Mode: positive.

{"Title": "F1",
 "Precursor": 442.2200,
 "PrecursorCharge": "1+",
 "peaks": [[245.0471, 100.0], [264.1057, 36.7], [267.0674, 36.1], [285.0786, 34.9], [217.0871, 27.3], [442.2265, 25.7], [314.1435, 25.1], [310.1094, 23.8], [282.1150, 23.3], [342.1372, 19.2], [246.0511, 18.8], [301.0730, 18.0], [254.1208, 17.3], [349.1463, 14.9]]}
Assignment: Unknown. Elutes at 5.3 min.

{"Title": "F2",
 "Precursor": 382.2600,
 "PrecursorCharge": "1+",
 "peaks": [[382.2605, 100.0, "C21H36NO5+ (precursor)"], [81.0701, 44.5, "C6H9+"], [109.0647, 31.2, "C7H9O+"], [93.0700, 30.7, "C7H9+"], [121.1018, 30.3, "C9H13+"], [109.1015, 30.2, "C8H13+"], [128.1071, 27.3, "C7H14NO+"], [69.0703, 26.8, "C5H9+"], [67.0546, 26.3, "C5H7+"], [107.0857, 23.6, "C8H11+"], [147.1171, 23.0, "C11H15+"], [119.0857, 21.1, "C9H11+"], [60.0449, 21.1, "C2H6NO+"], [125.0964, 21.0, "C8H13O+"]]}
Assignment: Ion formula probably C21H36NO5+. Elutes at 5.3 min.

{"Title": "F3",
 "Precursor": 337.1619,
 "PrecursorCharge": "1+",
 "peaks": [[337.1623, 100.0, "C16H26NaO6+ (precursor)"], [269.1359, 13.4, "C12H22NaO5+ loss of C4H4O"], [295.0624, 10.1], [81.0699, 2.4, "C6H9+"], [95.0854, 2.3, "C7H11+"], [227.1784, 2.0], [161.1329, 2.0, "C12H17+"], [67.0546, 1.9, "C5H7+"], [245.0476, 1.9], [93.0698, 1.8, "C7H9+"], [121.1018, 1.8, "C9H13+"], [319.1512, 1.8, "C16H24NaO5+ loss of H2O"], [313.0725, 1.8], [203.1794, 1.7]]}
Assignment: Ion formula probably C16H26NaO6+. Elutes at 5.4 min.

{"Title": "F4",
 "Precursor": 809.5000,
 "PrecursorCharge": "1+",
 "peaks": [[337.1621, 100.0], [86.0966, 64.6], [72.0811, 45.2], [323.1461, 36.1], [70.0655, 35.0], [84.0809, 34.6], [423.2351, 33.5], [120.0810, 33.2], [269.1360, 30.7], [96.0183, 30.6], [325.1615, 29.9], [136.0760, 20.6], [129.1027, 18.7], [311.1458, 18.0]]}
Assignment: Small ions: 136.0760 C8H10NO+, 129.1027 C6H13N2O+, 120.0810 C8H10N+, 86.0966 C5H12N+, 84.0809 C5H10N+, 72.0811 C4H10N+, 70.0655 C4H8N+. Commonly read as 136.0760 (tyrosine immonium), 120.0810 (phenylalanine immonium), 86.0966 (leucine or isoleucine immonium), though other structures fit. Elutes at 5.4 min.

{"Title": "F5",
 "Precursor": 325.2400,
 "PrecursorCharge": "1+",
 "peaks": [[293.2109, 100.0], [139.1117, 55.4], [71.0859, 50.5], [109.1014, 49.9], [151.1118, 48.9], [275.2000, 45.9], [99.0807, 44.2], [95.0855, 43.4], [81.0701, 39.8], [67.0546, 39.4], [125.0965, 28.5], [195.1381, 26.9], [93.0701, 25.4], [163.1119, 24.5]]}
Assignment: Small ions: 125.0965 C8H13O+, 109.1014 C8H13+, 99.0807 C6H11O+, 95.0855 C7H11+, 93.0701 C7H9+, 81.0701 C6H9+, 71.0859 C5H11+, 67.0546 C5H7+. Elutes at 5.5 min.

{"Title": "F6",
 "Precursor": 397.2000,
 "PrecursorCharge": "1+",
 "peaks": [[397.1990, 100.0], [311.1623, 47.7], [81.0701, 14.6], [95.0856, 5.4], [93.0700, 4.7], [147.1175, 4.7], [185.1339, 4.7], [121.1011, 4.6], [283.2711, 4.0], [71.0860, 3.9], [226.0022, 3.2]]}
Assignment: Small ions: 147.1175 C11H15+, 121.1011 C9H13+, 95.0856 C7H11+, 93.0700 C7H9+, 81.0701 C6H9+, 71.0860 C5H11+. Elutes at 5.5 min.

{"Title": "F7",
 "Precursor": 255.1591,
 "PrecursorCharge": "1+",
 "peaks": [[135.1169, 100.0, "C10H15+"], [93.0700, 73.2, "C7H9+"], [67.0546, 58.2, "C5H7+"], [107.0856, 54.0, "C8H11+"], [79.0544, 53.5, "C6H7+"], [255.1583, 43.5, "C14H23O4+ (precursor)"], [81.0701, 33.6, "C6H9+"], [57.0340, 32.8, "C3H5O+"], [97.0649, 22.4, "C6H9O+"], [91.0541, 19.8, "C7H7+"], [145.1014, 19.8, "C11H13+"], [83.0494, 19.7, "C5H7O+"], [97.1014, 18.4, "C7H13+"], [69.0702, 18.4, "C5H9+"]]}
Assignment: Likely formula C14H22O4 ([M+H]+, ion C14H23O4+). Elutes at 5.5 min.

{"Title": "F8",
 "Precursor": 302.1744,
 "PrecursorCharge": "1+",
 "peaks": [[302.1748, 100.0, "C18H24NO3+ (precursor)"], [256.1697, 42.5, "C17H22NO+ loss of CH2O2"], [111.0805, 33.1, "C7H11O+"], [55.0184, 17.7, "C3H3O+"], [144.0809, 16.9, "C10H10N+"], [117.0700, 6.9, "C9H9+"], [172.0755, 6.9, "C11H10NO+"], [146.0964, 6.8, "C10H12N+"], [245.0468, 6.3], [91.0544, 6.2, "C7H7+"], [83.0856, 6.0, "C6H11+"], [55.0546, 5.8, "C4H7+"], [93.0699, 4.2, "C7H9+"], [257.1719, 3.3]]}
Assignment: Ion formula probably C18H24NO3+. A better scan would help confirm this. Elutes at 5.5 min.

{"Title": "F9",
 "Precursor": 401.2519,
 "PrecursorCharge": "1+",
 "peaks": [[109.1013, 100.0, "C8H13+"], [67.0547, 66.7, "C5H7+"], [95.0856, 34.4, "C7H11+"], [173.1178, 20.0, "C9H17O3+"], [57.0339, 18.9, "C3H5O+"], [81.0701, 18.1, "C6H9+"], [93.0699, 17.7, "C7H9+"], [121.1013, 17.2, "C9H13+"], [257.1392, 15.6, "C13H21O5+"], [119.0861, 10.1, "C9H11+"], [79.0545, 10.1, "C6H7+"], [91.0543, 10.0, "C7H7+"], [85.0286, 9.6, "C4H5O2+"], [69.0702, 9.5, "C5H9+"]]}
Assignment: Likely formula C21H36O7 ([M+H]+, ion C21H37O7+). Elutes at 5.5 min.

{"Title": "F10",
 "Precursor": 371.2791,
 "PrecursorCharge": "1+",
 "peaks": [[85.0286, 100.0, "C4H5O2+"], [268.2636, 97.6], [81.0701, 65.4, "C6H9+"], [95.0855, 44.7, "C7H11+"], [67.0547, 42.0, "C5H7+"], [57.0705, 36.8, "C4H9+"], [109.1012, 34.7, "C8H13+"], [71.0859, 32.9, "C5H11+"], [371.2798, 26.2, "C21H39O5+ (precursor)"], [121.1014, 24.7, "C9H13+"], [93.0701, 24.3, "C7H9+"], [279.2324, 23.1, "C18H31O2+ loss of C3H8O3"], [125.0960, 22.3, "C8H13O+"], [97.1014, 20.5, "C7H13+"]]}
Assignment: Ion formula probably C21H39O5+. This ion alone may not settle the call. Elutes at 5.5 min.

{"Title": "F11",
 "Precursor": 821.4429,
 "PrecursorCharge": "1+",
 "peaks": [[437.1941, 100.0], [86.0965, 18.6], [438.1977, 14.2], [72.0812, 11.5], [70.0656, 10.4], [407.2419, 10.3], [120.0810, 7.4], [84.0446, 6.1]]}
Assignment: Small ions: 120.0810 C8H10N+, 86.0965 C5H12N+, 84.0446 C4H6NO+, 72.0812 C4H10N+, 70.0656 C4H8N+. Commonly read as 86.0965 (leucine or isoleucine immonium), though other structures fit. Elutes at 5.6 min.

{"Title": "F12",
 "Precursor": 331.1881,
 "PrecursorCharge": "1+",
 "peaks": [[331.1883, 100.0, "C18H28NaO4+ (precursor)"], [125.0963, 27.0, "C8H13O+"], [189.1120, 24.8, "C9H17O4+"], [97.1015, 21.8, "C7H13+"], [71.0858, 20.9, "C5H11+"], [99.0805, 8.4, "C6H11O+"], [277.2146, 7.4], [95.0856, 6.8, "C7H11+"], [79.0547, 6.7, "C6H7+"], [329.6806, 6.3], [275.0552, 6.0], [55.0546, 5.8, "C4H7+"], [144.0189, 5.4, "C7H5NaO2+•"], [67.0546, 5.3, "C5H7+"]]}
Assignment: Ion formula probably C18H28NaO4+. Elutes at 5.6 min.
Chance of each structure for C18H28O4 [M+Na]+: 5-O-Methylembelin, CCCCCCCCCCCC1=C(O)C(=O)C=C(OC)C1=O (14%); none of these (86%)

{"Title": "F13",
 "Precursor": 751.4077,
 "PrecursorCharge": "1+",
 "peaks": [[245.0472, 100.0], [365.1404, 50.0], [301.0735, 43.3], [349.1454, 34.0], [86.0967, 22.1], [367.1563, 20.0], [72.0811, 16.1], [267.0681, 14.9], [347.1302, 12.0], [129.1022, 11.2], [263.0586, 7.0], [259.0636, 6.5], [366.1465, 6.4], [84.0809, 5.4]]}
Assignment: Small ions: 129.1022 C6H13N2O+, 86.0967 C5H12N+, 84.0809 C5H10N+, 72.0811 C4H10N+. Commonly read as 86.0967 (leucine or isoleucine immonium), though other structures fit. Elutes at 5.6 min.

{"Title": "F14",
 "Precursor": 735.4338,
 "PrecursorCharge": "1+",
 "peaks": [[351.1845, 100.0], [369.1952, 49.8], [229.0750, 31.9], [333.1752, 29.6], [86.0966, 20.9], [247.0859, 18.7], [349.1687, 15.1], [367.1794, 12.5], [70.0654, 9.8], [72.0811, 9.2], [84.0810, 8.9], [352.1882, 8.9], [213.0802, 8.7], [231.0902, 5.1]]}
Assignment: Small ions: 86.0966 C5H12N+, 84.0810 C5H10N+, 72.0811 C4H10N+, 70.0654 C4H8N+. Commonly read as 86.0966 (leucine or isoleucine immonium), though other structures fit. Elutes at 5.6 min.

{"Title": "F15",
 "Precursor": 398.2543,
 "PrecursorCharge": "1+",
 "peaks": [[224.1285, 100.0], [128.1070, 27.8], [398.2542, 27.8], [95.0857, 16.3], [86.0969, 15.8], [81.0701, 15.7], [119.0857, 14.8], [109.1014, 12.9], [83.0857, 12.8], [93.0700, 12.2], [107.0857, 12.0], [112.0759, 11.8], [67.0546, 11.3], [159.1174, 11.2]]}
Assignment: Formula candidates: C21H36NO6+ (100% of fragment height). Under C21H36NO6+: assigned ions: 224.1285 C12H18NO3+, 159.1174 C12H15+, 119.0857 C9H11+, 109.1014 C8H13+, 107.0857 C8H11+, 95.0857 C7H11+, 93.0700 C7H9+, 83.0857 C6H11+, 81.0701 C6H9+, 67.0546 C5H7+. Elutes at 5.6 min.

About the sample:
Sample origin: Mus musculus
MS platform: Q Exactive
Material: ileum
Extract: methanol-water (1:1)
Method: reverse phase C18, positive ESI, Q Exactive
Project: ABX 3D Mouse Plates 1-16
Keywords: 3DMouse
Repository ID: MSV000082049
